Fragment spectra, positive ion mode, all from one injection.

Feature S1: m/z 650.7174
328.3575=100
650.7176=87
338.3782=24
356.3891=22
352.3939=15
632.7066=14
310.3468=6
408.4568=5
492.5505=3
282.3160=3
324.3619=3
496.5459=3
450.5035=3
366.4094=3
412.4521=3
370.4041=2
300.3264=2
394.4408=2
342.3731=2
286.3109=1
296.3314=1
Best ion formula, uncertain: C44H92NO+. (p = 0.68). tR 74.8 min.
Assigned peaks: 310.3468 C21H44N+; 328.3575 C21H46NO+; 338.3782 C23H48N+; 352.3939 C24H50N+; 356.3891 C23H50NO+; 408.4568 C28H58N+; 632.7066 C44H90N+ (H2O lost); 650.7176 precursor

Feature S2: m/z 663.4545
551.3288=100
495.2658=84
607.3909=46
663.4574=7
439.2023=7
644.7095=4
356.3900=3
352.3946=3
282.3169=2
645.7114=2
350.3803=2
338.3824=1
Likely Tris(2,4-di-tert-butylphenyl)phosphate, CC(C)(C)c1ccc(OP(=O)(Oc2ccc(C(C)(C)C)cc2C(C)(C)C)Oc2ccc(C(C)(C)C)cc2C(C)(C)C)c(C(C)(C)C)c1 (C42H63O4P, [M+H]+). Likely class: Organic phosphoric acids and derivatives. (p = 0.80). tR 75.0 min.
Ranked candidates for C42H63O4P [M+H]+: Tris(2,4-di-tert-butylphenyl)phosphate, CC(C)(C)c1ccc(OP(=O)(Oc2ccc(C(C)(C)C)cc2C(C)(C)C)Oc2ccc(C(C)(C)C)cc2C(C)(C)C)c(C(C)(C)C)c1, p=0.80; tris(3,5-ditert-butylphenyl) phosphate, CC(C)(C)c1cc(OP(=O)(Oc2cc(C(C)(C)C)cc(C(C)(C)C)c2)Oc2cc(C(C)(C)C)cc(C(C)(C)C)c2)cc(C(C)(C)C)c1, p=0.04; something else, p=0.16
Assigned peaks: 439.2023 C26H32O4P+; 495.2658 C30H40O4P+; 551.3288 C34H48O4P+; 607.3909 C38H56O4P+ (C4H8 lost); 663.4574 precursor

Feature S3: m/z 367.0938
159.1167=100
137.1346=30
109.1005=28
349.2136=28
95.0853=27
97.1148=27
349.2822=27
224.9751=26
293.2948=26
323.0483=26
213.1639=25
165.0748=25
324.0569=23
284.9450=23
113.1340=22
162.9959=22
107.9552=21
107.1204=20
Small ions: 159.1167 C12H15+, 109.1005 C8H13+, 95.0853 C7H11+. No confident formula. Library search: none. tR 75.2 min.

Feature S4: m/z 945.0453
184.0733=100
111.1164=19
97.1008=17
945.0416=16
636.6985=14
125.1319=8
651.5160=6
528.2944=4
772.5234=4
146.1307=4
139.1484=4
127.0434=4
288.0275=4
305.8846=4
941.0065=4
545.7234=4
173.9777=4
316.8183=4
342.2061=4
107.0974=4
Small ions: 125.1319 C9H17+, 111.1164 C8H15+, 97.1008 C7H13+. No confident formula. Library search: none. tR 75.4 min.

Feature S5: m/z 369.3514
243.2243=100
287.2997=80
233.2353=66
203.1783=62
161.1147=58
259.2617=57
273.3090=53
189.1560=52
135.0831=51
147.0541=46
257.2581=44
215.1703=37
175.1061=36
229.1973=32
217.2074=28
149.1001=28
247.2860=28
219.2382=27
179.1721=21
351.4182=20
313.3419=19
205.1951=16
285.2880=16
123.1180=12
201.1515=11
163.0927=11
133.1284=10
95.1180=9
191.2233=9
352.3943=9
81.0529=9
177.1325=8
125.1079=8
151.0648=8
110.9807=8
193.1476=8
Composition C27H45+; not identified further. This scan alone may not settle the call. Much of the strong signal is not assigned to this ion. tR 75.5 min.

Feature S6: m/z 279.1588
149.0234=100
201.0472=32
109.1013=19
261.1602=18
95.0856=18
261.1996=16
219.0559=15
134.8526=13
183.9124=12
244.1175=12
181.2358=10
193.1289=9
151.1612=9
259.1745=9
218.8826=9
C16H23O4+; most likely C16H22O4 as [M+H]+. No structure assigned. Likely class: Benzene and substituted derivatives. (p = 0.86). tR 75.5 min.
Ranked candidates for C16H22O4 [M+H]+: Dibutyl phthalate, CCCCOC(=O)c1ccccc1C(=O)OCCCC, p=0.16; Octyl hydrogen phthalate, CCCCCCCCOC(=O)c1ccccc1C(=O)O, p=0.04; Diisobutyl phthalate, CC(C)COC(=O)c1ccccc1C(=O)OCC(C)C, p=0.04; something else, p=0.76
Assigned peaks: 95.0856 C7H11+; 109.1013 C8H13+; 149.0234 C8H5O3+

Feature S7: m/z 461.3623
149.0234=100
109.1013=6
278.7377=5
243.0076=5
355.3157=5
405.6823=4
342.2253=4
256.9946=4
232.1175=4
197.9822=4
Best ion formula, uncertain: C29H49O4+. Likely class: Benzene and substituted derivatives. (p = 0.74). tR 75.6 min.
Ranked candidates for C29H48O4 [M+H]+: 1-O-decyl 2-O-undecyl benzene-1,2-dicarboxylate, CCCCCCCCCCCOC(=O)c1ccccc1C(=O)OCCCCCCCCCC, p=0.20; 1-O-decyl 2-O-(9-methyldecyl) benzene-1,2-dicarboxylate, CCCCCCCCCCOC(=O)c1ccccc1C(=O)OCCCCCCCCC(C)C, p=0.06; 1-O-hexadecyl 2-O-(3-methylbutyl) benzene-1,2-dicarboxylate, CCCCCCCCCCCCCCCCOC(=O)c1ccccc1C(=O)OCCC(C)C, p=0.04; 2-O-(8-methylnonyl) 1-O-undecyl benzene-1,2-dicarboxylate, CCCCCCCCCCCOC(=O)c1ccccc1C(=O)OCCCCCCCC(C)C, p=0.04; 2-O-hexan-3-yl 1-O-pentadecyl benzene-1,2-dicarboxylate, CCCCCCCCCCCCCCCOC(=O)c1ccccc1C(=O)OC(CC)CCC, p=0.04; something else, p=0.62
Assigned peaks: 109.1013 C8H13+; 149.0234 C8H5O3+

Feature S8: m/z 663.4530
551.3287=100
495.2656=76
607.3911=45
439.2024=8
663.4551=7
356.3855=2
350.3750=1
Likely Tris(2,4-di-tert-butylphenyl)phosphate, CC(C)(C)c1ccc(OP(=O)(Oc2ccc(C(C)(C)C)cc2C(C)(C)C)Oc2ccc(C(C)(C)C)cc2C(C)(C)C)c(C(C)(C)C)c1 (C42H63O4P, [M+H]+). Likely class: Organic phosphoric acids and derivatives. (p = 0.80). tR 76.0 min.
Ranked candidates for C42H63O4P [M+H]+: Tris(2,4-di-tert-butylphenyl)phosphate, CC(C)(C)c1ccc(OP(=O)(Oc2ccc(C(C)(C)C)cc2C(C)(C)C)Oc2ccc(C(C)(C)C)cc2C(C)(C)C)c(C(C)(C)C)c1, p=0.80; tris(3,5-ditert-butylphenyl) phosphate, CC(C)(C)c1cc(OP(=O)(Oc2cc(C(C)(C)C)cc(C(C)(C)C)c2)Oc2cc(C(C)(C)C)cc(C(C)(C)C)c2)cc(C(C)(C)C)c1, p=0.04; something else, p=0.16
Assigned peaks: 439.2024 C26H32O4P+; 495.2656 C30H40O4P+; 551.3287 C34H48O4P+; 607.3911 C38H56O4P+ (C4H8 lost); 663.4551 precursor

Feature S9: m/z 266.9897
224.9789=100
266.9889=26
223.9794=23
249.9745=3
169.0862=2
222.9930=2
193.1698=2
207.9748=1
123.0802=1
Reads as inorganic or metal-containing ion. (p = 0.80). tR 76.1 min.

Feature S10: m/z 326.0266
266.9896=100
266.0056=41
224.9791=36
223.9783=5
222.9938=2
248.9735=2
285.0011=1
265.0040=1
Losses from the precursor: C2H4O2 to 266.0056. Candidate ion formulas, none certain: C12H12N3O4S2+ (score 0.77, explains 92%). The first would be C12H11N3O4S2 as [M+H]+. If C12H12N3O4S2+: fragments: 266.9896 C10H7N2O3S2+, 266.0056 C10H8N3O2S2+, 224.9791 C8H5N2O2S2+, 223.9783 C4H6N3O4S2+. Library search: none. tR 76.2 min.

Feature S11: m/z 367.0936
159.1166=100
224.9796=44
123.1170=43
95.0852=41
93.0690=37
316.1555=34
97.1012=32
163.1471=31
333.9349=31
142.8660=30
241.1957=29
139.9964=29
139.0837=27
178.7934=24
Small ions: 159.1166 C12H15+, 123.1170 C9H15+, 97.1012 C7H13+, 95.0852 C7H11+. No confident formula. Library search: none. tR 76.4 min.

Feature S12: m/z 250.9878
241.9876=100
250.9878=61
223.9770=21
Reads as inorganic or metal-containing ion. (p = 0.80). tR 76.8 min.

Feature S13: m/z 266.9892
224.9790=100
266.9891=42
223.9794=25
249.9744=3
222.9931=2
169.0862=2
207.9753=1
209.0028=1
Reads as inorganic or metal-containing ion. (p = 0.80). tR 77.1 min.

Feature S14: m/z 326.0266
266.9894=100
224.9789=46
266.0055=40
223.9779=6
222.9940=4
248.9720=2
Losses from the precursor: C2H4O2 to 266.0055. Candidate ion formulas, none certain: C14H7F3NO5+ (score 0.33, explains 88%). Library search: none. tR 77.2 min.

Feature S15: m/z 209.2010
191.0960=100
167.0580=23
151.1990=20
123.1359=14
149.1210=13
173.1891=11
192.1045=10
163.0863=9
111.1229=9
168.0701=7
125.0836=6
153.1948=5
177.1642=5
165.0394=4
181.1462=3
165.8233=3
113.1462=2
Composition C13H25N2+; not identified further. This scan alone may not settle the call. Much of the strong signal is not assigned to this ion. tR 77.5 min.

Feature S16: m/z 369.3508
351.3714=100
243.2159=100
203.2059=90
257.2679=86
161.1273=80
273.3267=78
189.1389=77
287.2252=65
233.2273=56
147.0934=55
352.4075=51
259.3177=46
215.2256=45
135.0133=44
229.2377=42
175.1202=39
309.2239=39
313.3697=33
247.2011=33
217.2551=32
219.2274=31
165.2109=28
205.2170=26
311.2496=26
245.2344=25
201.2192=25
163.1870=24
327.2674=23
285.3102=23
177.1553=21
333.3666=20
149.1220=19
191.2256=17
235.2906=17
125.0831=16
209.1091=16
Composition C27H45+; not identified further. This scan alone may not settle the call. Much of the strong signal is not assigned to this ion. tR 77.6 min.

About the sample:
Organism: Homo sapiens
Mass spectrometer: LTQ Orbitrap Velos
Preparation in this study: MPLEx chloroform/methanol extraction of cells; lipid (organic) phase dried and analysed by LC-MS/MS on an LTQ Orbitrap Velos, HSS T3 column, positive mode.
Run details: time: 48 h; method: lipidomics LC-MS/MS, positive mode, HSS T3, LTQ Orbitrap Velos; treatment: mock infection (no virus); material: primary lung fibroblasts
Data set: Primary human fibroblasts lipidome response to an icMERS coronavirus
